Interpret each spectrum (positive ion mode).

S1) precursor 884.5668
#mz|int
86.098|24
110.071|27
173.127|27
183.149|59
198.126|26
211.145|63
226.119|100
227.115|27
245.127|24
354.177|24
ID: By mass alone: 110.071 C5H8N3+. Often a marker: 110.071 (histidine immonium); isomers are possible. RT 5.1 min.

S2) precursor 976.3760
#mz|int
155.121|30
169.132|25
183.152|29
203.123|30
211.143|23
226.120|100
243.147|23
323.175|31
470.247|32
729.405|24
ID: No confident match or formula. RT 5.3 min.

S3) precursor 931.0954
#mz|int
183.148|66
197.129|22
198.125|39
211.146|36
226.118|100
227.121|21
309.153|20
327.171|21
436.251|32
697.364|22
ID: Unassigned. RT 5.1 min.

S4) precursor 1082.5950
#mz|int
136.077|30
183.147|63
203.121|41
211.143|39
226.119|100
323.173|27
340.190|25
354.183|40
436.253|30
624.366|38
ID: Unknown. RT 5.1 min.

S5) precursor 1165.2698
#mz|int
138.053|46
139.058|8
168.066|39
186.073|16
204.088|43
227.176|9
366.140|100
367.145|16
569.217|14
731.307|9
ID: By mass alone: 168.066 C8H10NO3+. RT 3.7 min.

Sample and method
Organism or sample type: Homo sapiens
MS platform: maXis
Study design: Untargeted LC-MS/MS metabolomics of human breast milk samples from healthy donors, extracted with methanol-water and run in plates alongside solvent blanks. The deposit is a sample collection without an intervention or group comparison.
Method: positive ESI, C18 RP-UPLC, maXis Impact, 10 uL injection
Material: breast milk
Clinical group: healthy
Extract: methanol-water (4:1)
